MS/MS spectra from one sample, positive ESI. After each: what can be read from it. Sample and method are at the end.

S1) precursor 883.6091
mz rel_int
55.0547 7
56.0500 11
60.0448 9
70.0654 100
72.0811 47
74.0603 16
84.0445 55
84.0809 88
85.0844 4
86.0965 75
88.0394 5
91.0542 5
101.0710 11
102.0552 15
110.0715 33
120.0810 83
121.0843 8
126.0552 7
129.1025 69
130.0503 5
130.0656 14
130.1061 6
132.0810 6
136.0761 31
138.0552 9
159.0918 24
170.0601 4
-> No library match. Formula: undetermined. By mass alone: 159.0918 C10H11N2+, 138.0552 C7H8NO2+, 136.0761 C8H10NO+, 132.0810 C9H10N+, 130.0656 C9H8N+, 129.1025 C6H13N2O+, 126.0552 C6H8NO2+, 120.0810 C8H10N+, 110.0715 C5H8N3+, 102.0552 C4H8NO2+, 101.0710 C4H9N2O+, 91.0542 C7H7+, 88.0394 C3H6NO2+, 86.0965 C5H12N+, 84.0809 C5H10N+, 84.0445 C4H6NO+, 74.0603 C3H8NO+, 72.0811 C4H10N+, 70.0654 C4H8N+, 60.0448 C2H6NO+, 56.0500 C3H6N+, 55.0547 C4H7+. Often a marker: 159.0918 (tryptophan immonium), 136.0761 (tyrosine immonium), 120.0810 (phenylalanine immonium); isomers are possible. RT = 4.3 min

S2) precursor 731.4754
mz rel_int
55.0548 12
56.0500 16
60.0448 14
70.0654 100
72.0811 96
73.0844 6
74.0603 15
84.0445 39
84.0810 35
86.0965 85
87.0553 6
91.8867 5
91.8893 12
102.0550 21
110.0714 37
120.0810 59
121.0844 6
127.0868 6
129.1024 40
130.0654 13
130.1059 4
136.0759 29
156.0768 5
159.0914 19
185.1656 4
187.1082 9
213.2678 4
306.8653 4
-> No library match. Formula: undetermined. By mass alone: 159.0914 C10H11N2+, 156.0768 C6H10N3O2+, 136.0759 C8H10NO+, 130.0654 C9H8N+, 129.1024 C6H13N2O+, 127.0868 C6H11N2O+, 120.0810 C8H10N+, 110.0714 C5H8N3+, 102.0550 C4H8NO2+, 87.0553 C3H7N2O+, 86.0965 C5H12N+, 84.0810 C5H10N+, 84.0445 C4H6NO+, 74.0603 C3H8NO+, 72.0811 C4H10N+, 70.0654 C4H8N+, 60.0448 C2H6NO+, 56.0500 C3H6N+, 55.0548 C4H7+. Often a marker: 159.0914 (tryptophan immonium), 136.0759 (tyrosine immonium), 120.0810 (phenylalanine immonium); isomers are possible. RT = 3.9 min

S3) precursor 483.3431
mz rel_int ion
59.0496 11 C3H7O+
76.0396 27 C2H6NO2+
89.0598 9
91.8892 16
121.1015 4 C9H13+
158.0812 16 C7H12NO3+ from *C(C)CCC(=O)NCC(=O)O
159.1172 6 C12H15+
199.1488 5 C15H19+
209.1331 19 C16H17+
213.1649 8 C16H21+
225.1643 5 C17H21+
227.1435 16 C16H19O+
227.1801 4 C17H23+
239.1793 5 C18H23+
241.1589 6 C17H21O+
246.0680 5
295.2421 4
319.2421 18 C24H31+
320.2458 8
337.2525 60 C24H33O+
338.2552 19
405.4259 4
412.2849 100 C26H38NO3+ (loss of H9NO3)
413.2882 34
430.2953 30 C26H40NO4+ (loss of 2 H2O + NH3)
431.2994 17
448.3067 10 C26H42NO5+ (loss of H2O + NH3)
466.3177 8 C26H44NO6+ (loss of NH3)
-> [M+NH4]+ of C26H43NO6, probably glycocholic acid, CC(CCC(=O)NCC(=O)O)C1CCC2C3C(O)CC4CC(O)CCC4(C)C3CC(O)C12C. Class: Steroids and steroid derivatives. (p = 0.70). RT = 3.9 min.
Ranked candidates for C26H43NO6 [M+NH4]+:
  glycocholic acid, CC(CCC(=O)NCC(=O)O)C1CCC2C3C(O)CC4CC(O)CCC4(C)C3CC(O)C12C: 70%
  glycohyocholic acid, CC(CCC(=O)NCC(=O)O)C1CCC2C3C(O)C(O)C4CC(O)CCC4(C)C3CCC12C: 6%
  CC(CCC(=O)NCC(=O)O)C1CCC2C3(O)CCC4CC(O)CCC4(C)C3CC(O)C12C: 3%
  other: 21%

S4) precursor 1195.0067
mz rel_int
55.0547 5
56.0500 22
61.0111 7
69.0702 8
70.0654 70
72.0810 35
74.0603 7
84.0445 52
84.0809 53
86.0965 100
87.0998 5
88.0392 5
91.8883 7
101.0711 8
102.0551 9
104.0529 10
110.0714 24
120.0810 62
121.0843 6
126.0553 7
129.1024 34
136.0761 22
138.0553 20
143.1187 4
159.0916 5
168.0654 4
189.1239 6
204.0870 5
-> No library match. Formula: undetermined. By mass alone: 138.0553 C7H8NO2+, 136.0761 C8H10NO+, 129.1024 C6H13N2O+, 126.0553 C6H8NO2+, 120.0810 C8H10N+, 110.0714 C5H8N3+, 102.0551 C4H8NO2+, 101.0711 C4H9N2O+, 86.0965 C5H12N+, 84.0809 C5H10N+, 84.0445 C4H6NO+, 74.0603 C3H8NO+, 72.0810 C4H10N+, 70.0654 C4H8N+, 69.0702 C5H9+, 56.0500 C3H6N+. Often a marker: 136.0761 (tyrosine immonium), 120.0810 (phenylalanine immonium), 110.0714 (histidine immonium); isomers are possible. RT = 4.4 min

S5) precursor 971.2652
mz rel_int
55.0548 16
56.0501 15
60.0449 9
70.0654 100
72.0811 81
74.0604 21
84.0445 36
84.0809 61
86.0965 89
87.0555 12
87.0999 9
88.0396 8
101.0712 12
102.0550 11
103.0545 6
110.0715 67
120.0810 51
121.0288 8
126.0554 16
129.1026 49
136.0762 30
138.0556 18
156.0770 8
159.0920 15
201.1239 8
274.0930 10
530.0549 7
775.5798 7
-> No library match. Formula: undetermined. By mass alone: 159.0920 C10H11N2+, 156.0770 C6H10N3O2+, 138.0556 C7H8NO2+, 136.0762 C8H10NO+, 129.1026 C6H13N2O+, 126.0554 C6H8NO2+, 120.0810 C8H10N+, 110.0715 C5H8N3+, 103.0545 C8H7+, 102.0550 C4H8NO2+, 101.0712 C4H9N2O+, 88.0396 C3H6NO2+, 87.0555 C3H7N2O+, 86.0965 C5H12N+, 84.0809 C5H10N+, 84.0445 C4H6NO+, 74.0604 C3H8NO+, 72.0811 C4H10N+, 70.0654 C4H8N+, 60.0449 C2H6NO+. Often a marker: 136.0762 (tyrosine immonium), 120.0810 (phenylalanine immonium), 110.0715 (histidine immonium); isomers are possible. RT = 4.0 min

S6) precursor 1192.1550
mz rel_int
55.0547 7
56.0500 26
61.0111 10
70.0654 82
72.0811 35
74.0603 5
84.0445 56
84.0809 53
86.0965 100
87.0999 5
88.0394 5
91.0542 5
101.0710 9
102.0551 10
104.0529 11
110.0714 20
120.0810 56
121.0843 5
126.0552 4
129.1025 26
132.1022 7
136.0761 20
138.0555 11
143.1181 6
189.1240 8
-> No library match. Formula: undetermined. By mass alone: 143.1181 C7H15N2O+, 138.0555 C7H8NO2+, 136.0761 C8H10NO+, 132.1022 C6H14NO2+, 129.1025 C6H13N2O+, 120.0810 C8H10N+, 110.0714 C5H8N3+, 102.0551 C4H8NO2+, 101.0710 C4H9N2O+, 86.0965 C5H12N+, 84.0809 C5H10N+, 84.0445 C4H6NO+, 72.0811 C4H10N+, 70.0654 C4H8N+, 56.0500 C3H6N+, 55.0547 C4H7+. Often a marker: 136.0761 (tyrosine immonium), 120.0810 (phenylalanine immonium), 110.0714 (histidine immonium); isomers are possible. RT = 4.1 min

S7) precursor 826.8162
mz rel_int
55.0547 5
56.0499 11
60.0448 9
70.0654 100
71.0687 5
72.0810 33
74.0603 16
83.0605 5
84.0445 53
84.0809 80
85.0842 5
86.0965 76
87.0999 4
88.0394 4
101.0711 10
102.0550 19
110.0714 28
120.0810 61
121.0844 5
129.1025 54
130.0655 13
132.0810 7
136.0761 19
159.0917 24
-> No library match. Formula: undetermined. By mass alone: 159.0917 C10H11N2+, 136.0761 C8H10NO+, 132.0810 C9H10N+, 130.0655 C9H8N+, 129.1025 C6H13N2O+, 120.0810 C8H10N+, 110.0714 C5H8N3+, 102.0550 C4H8NO2+, 101.0711 C4H9N2O+, 86.0965 C5H12N+, 84.0809 C5H10N+, 84.0445 C4H6NO+, 74.0603 C3H8NO+, 72.0810 C4H10N+, 70.0654 C4H8N+, 60.0448 C2H6NO+, 56.0499 C3H6N+, 55.0547 C4H7+. Often a marker: 159.0917 (tryptophan immonium), 136.0761 (tyrosine immonium), 120.0810 (phenylalanine immonium); isomers are possible. RT = 4.4 min

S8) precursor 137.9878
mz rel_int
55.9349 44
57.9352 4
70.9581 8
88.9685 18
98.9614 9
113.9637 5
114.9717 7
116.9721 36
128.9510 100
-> Reads as inorganic or metal-containing ion. (p = 0.80). RT = 4.0 min

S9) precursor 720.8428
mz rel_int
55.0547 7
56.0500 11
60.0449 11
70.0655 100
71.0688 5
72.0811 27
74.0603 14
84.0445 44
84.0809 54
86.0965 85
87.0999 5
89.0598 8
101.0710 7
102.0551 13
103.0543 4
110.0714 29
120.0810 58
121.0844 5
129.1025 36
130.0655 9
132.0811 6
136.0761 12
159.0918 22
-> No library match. Formula: undetermined. By mass alone: 159.0918 C10H11N2+, 136.0761 C8H10NO+, 132.0811 C9H10N+, 130.0655 C9H8N+, 129.1025 C6H13N2O+, 120.0810 C8H10N+, 110.0714 C5H8N3+, 102.0551 C4H8NO2+, 101.0710 C4H9N2O+, 89.0598 C4H9O2+, 86.0965 C5H12N+, 84.0809 C5H10N+, 84.0445 C4H6NO+, 74.0603 C3H8NO+, 72.0811 C4H10N+, 70.0655 C4H8N+, 60.0449 C2H6NO+, 56.0500 C3H6N+, 55.0547 C4H7+. Often a marker: 159.0918 (tryptophan immonium), 120.0810 (phenylalanine immonium), 110.0714 (histidine immonium); isomers are possible. RT = 4.3 min

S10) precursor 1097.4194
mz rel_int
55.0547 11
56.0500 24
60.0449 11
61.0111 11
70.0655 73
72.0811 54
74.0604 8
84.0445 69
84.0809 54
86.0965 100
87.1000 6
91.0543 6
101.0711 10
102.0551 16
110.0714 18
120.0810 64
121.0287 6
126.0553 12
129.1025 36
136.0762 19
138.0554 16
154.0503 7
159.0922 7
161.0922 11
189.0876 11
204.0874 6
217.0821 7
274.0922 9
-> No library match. Formula: undetermined. By mass alone: 161.0922 C6H13N2O3+, 159.0922 C10H11N2+, 154.0503 C7H8NO3+, 138.0554 C7H8NO2+, 136.0762 C8H10NO+, 129.1025 C6H13N2O+, 126.0553 C6H8NO2+, 120.0810 C8H10N+, 110.0714 C5H8N3+, 102.0551 C4H8NO2+, 101.0711 C4H9N2O+, 91.0543 C7H7+, 86.0965 C5H12N+, 84.0809 C5H10N+, 84.0445 C4H6NO+, 74.0604 C3H8NO+, 72.0811 C4H10N+, 70.0655 C4H8N+, 60.0449 C2H6NO+, 56.0500 C3H6N+, 55.0547 C4H7+. Often a marker: 136.0762 (tyrosine immonium), 120.0810 (phenylalanine immonium), 110.0714 (histidine immonium); isomers are possible. RT = 3.9 min

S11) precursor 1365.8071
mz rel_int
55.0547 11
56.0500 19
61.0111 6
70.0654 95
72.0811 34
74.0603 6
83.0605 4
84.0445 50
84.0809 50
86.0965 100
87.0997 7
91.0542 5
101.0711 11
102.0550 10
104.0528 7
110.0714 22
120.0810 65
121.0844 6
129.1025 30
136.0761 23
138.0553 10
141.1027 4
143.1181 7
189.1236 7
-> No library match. Formula: undetermined. By mass alone: 143.1181 C7H15N2O+, 138.0553 C7H8NO2+, 136.0761 C8H10NO+, 129.1025 C6H13N2O+, 120.0810 C8H10N+, 110.0714 C5H8N3+, 102.0550 C4H8NO2+, 101.0711 C4H9N2O+, 91.0542 C7H7+, 86.0965 C5H12N+, 84.0809 C5H10N+, 84.0445 C4H6NO+, 74.0603 C3H8NO+, 72.0811 C4H10N+, 70.0654 C4H8N+, 56.0500 C3H6N+, 55.0547 C4H7+. Often a marker: 136.0761 (tyrosine immonium), 120.0810 (phenylalanine immonium), 110.0714 (histidine immonium); isomers are possible. RT = 4.1 min

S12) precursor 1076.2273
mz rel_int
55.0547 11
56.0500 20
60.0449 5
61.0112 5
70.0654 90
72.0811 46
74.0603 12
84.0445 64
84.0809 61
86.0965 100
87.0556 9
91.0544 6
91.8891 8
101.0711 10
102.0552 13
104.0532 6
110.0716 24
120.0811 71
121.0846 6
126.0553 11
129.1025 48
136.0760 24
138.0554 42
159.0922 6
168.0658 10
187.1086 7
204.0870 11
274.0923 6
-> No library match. Formula: undetermined. By mass alone: 168.0658 C8H10NO3+, 159.0922 C10H11N2+, 138.0554 C7H8NO2+, 136.0760 C8H10NO+, 129.1025 C6H13N2O+, 126.0553 C6H8NO2+, 120.0811 C8H10N+, 110.0716 C5H8N3+, 102.0552 C4H8NO2+, 101.0711 C4H9N2O+, 91.0544 C7H7+, 87.0556 C3H7N2O+, 86.0965 C5H12N+, 84.0809 C5H10N+, 84.0445 C4H6NO+, 74.0603 C3H8NO+, 72.0811 C4H10N+, 70.0654 C4H8N+, 60.0449 C2H6NO+, 56.0500 C3H6N+, 55.0547 C4H7+. Often a marker: 136.0760 (tyrosine immonium), 120.0811 (phenylalanine immonium), 110.0716 (histidine immonium); isomers are possible. RT = 4.3 min

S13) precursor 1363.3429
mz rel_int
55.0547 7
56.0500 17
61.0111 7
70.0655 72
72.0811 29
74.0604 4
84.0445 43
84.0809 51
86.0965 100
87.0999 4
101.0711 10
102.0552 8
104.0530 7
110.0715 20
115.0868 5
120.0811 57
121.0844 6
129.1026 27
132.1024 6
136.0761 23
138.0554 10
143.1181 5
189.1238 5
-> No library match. Formula: undetermined. By mass alone: 143.1181 C7H15N2O+, 138.0554 C7H8NO2+, 136.0761 C8H10NO+, 132.1024 C6H14NO2+, 129.1026 C6H13N2O+, 120.0811 C8H10N+, 110.0715 C5H8N3+, 102.0552 C4H8NO2+, 101.0711 C4H9N2O+, 86.0965 C5H12N+, 84.0809 C5H10N+, 84.0445 C4H6NO+, 72.0811 C4H10N+, 70.0655 C4H8N+, 56.0500 C3H6N+, 55.0547 C4H7+. Often a marker: 136.0761 (tyrosine immonium), 120.0811 (phenylalanine immonium), 110.0715 (histidine immonium); isomers are possible. RT = 4.1 min

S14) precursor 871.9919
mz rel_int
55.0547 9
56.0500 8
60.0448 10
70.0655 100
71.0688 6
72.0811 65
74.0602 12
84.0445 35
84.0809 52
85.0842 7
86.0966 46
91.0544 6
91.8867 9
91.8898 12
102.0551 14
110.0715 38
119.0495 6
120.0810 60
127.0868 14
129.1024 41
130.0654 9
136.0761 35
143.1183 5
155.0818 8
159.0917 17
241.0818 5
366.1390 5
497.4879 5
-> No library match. Formula: undetermined. By mass alone: 159.0917 C10H11N2+, 155.0818 C7H11N2O2+, 143.1183 C7H15N2O+, 136.0761 C8H10NO+, 130.0654 C9H8N+, 129.1024 C6H13N2O+, 127.0868 C6H11N2O+, 120.0810 C8H10N+, 110.0715 C5H8N3+, 102.0551 C4H8NO2+, 91.0544 C7H7+, 86.0966 C5H12N+, 84.0809 C5H10N+, 84.0445 C4H6NO+, 74.0602 C3H8NO+, 72.0811 C4H10N+, 70.0655 C4H8N+, 60.0448 C2H6NO+, 56.0500 C3H6N+, 55.0547 C4H7+. Often a marker: 159.0917 (tryptophan immonium), 136.0761 (tyrosine immonium), 120.0810 (phenylalanine immonium); isomers are possible. RT = 4.0 min

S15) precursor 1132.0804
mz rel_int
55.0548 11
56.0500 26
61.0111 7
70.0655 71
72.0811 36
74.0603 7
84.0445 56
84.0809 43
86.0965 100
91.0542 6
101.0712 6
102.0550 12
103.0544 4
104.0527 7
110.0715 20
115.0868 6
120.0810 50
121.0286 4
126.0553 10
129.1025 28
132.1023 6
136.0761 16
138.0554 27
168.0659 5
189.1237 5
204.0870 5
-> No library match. Formula: undetermined. By mass alone: 168.0659 C8H10NO3+, 138.0554 C7H8NO2+, 136.0761 C8H10NO+, 132.1023 C6H14NO2+, 129.1025 C6H13N2O+, 126.0553 C6H8NO2+, 120.0810 C8H10N+, 115.0868 C5H11N2O+, 110.0715 C5H8N3+, 102.0550 C4H8NO2+, 101.0712 C4H9N2O+, 91.0542 C7H7+, 86.0965 C5H12N+, 84.0809 C5H10N+, 84.0445 C4H6NO+, 74.0603 C3H8NO+, 72.0811 C4H10N+, 70.0655 C4H8N+, 56.0500 C3H6N+, 55.0548 C4H7+. Often a marker: 136.0761 (tyrosine immonium), 120.0810 (phenylalanine immonium), 110.0715 (histidine immonium); isomers are possible. RT = 4.1 min

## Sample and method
Species: Homo sapiens
Acquired on: Q Exactive
Study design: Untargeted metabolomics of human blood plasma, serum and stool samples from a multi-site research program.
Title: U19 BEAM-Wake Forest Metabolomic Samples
